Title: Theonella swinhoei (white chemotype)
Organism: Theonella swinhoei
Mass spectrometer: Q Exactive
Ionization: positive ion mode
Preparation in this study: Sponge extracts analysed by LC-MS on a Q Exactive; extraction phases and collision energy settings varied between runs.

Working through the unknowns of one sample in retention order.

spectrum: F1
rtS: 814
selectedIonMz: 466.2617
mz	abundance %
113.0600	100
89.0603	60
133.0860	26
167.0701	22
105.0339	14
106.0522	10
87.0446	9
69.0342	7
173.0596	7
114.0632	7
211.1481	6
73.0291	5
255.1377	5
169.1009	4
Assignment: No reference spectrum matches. No formula scored well. By mass alone: 113.0600 C6H9O2+, 89.0603 C4H9O2+, 87.0446 C4H7O2+, 73.0291 C3H5O2+, 69.0342 C4H5O+.

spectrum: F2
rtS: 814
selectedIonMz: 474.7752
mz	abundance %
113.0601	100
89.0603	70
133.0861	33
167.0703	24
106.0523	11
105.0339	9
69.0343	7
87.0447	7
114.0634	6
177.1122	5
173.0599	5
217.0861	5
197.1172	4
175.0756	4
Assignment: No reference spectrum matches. No formula scored well. By mass alone: 113.0601 C6H9O2+, 89.0603 C4H9O2+, 87.0447 C4H7O2+, 69.0343 C4H5O+.

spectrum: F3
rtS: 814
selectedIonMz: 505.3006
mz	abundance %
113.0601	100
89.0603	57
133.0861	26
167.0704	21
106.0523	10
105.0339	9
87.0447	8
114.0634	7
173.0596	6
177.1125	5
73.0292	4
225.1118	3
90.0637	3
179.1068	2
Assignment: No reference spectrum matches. No formula scored well. By mass alone: 113.0601 C6H9O2+, 89.0603 C4H9O2+, 87.0447 C4H7O2+.

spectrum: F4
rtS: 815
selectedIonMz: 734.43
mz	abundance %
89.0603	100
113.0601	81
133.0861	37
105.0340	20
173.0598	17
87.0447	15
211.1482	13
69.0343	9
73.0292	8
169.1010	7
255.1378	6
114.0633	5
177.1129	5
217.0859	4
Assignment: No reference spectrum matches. No formula scored well. By mass alone: 113.0601 C6H9O2+, 89.0603 C4H9O2+, 87.0447 C4H7O2+, 73.0292 C3H5O2+, 69.0343 C4H5O+.

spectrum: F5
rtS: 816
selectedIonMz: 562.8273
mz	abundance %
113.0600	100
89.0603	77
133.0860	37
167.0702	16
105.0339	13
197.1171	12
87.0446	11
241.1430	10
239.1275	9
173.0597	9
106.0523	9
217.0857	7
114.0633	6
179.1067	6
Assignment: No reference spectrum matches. No formula scored well. By mass alone: 113.0600 C6H9O2+, 89.0603 C4H9O2+, 87.0446 C4H7O2+.

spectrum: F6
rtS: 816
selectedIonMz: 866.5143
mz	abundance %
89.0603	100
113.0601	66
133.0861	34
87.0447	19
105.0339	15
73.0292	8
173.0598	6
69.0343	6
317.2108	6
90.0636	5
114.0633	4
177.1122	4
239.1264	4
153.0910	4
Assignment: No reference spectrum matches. No formula scored well. By mass alone: 113.0601 C6H9O2+, 89.0603 C4H9O2+, 87.0447 C4H7O2+, 73.0292 C3H5O2+, 69.0343 C4H5O+.

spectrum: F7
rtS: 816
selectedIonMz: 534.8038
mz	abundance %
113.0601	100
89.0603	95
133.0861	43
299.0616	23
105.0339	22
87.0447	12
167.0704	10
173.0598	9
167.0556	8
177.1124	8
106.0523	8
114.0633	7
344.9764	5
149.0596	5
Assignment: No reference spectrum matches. No formula scored well. By mass alone: 113.0601 C6H9O2+, 89.0603 C4H9O2+, 87.0447 C4H7O2+.

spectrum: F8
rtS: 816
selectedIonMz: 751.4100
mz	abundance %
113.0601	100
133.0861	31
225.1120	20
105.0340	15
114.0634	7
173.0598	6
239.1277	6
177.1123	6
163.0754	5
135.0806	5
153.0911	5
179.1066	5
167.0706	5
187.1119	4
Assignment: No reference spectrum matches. No formula scored well. By mass alone: 113.0601 C6H9O2+.

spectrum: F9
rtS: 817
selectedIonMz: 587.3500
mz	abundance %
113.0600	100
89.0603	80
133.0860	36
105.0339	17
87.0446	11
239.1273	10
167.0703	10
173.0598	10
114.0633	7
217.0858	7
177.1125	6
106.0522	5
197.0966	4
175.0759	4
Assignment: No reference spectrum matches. No formula scored well. By mass alone: 113.0600 C6H9O2+, 89.0603 C4H9O2+, 87.0446 C4H7O2+.

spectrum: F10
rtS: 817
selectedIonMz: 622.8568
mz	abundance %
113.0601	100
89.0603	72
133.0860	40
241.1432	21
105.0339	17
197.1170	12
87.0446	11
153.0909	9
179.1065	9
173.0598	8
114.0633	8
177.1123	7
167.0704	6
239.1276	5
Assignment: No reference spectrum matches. No formula scored well. By mass alone: 113.0601 C6H9O2+, 89.0603 C4H9O2+, 87.0446 C4H7O2+.

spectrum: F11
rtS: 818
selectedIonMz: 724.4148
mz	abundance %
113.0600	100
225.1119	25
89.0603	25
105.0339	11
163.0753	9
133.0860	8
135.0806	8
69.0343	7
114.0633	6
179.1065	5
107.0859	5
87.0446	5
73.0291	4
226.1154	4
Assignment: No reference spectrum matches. No formula scored well. By mass alone: 113.0600 C6H9O2+, 89.0603 C4H9O2+, 69.0343 C4H5O+.

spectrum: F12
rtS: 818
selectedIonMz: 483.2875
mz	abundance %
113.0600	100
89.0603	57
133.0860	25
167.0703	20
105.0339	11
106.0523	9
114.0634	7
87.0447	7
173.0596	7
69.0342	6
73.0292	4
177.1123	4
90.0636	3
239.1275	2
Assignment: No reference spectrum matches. No formula scored well. By mass alone: 113.0600 C6H9O2+, 89.0603 C4H9O2+, 87.0447 C4H7O2+, 69.0342 C4H5O+.

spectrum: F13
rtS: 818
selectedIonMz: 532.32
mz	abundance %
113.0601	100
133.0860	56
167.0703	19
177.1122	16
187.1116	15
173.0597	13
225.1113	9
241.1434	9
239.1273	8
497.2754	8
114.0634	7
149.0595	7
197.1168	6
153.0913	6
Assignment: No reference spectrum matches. No formula scored well. By mass alone: 113.0601 C6H9O2+.

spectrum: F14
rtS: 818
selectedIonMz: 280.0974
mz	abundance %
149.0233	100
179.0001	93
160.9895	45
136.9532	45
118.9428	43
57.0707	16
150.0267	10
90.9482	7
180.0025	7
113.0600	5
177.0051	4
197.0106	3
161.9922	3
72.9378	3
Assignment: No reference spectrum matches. No formula scored well. By mass alone: 113.0600 C6H9O2+, 57.0707 C4H9+.

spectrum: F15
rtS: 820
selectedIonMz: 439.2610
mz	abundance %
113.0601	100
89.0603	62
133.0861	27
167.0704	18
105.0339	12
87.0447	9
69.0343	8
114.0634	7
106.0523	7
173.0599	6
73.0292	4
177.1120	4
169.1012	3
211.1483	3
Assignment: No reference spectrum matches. No formula scored well. By mass alone: 113.0601 C6H9O2+, 89.0603 C4H9O2+, 87.0447 C4H7O2+, 69.0343 C4H5O+.
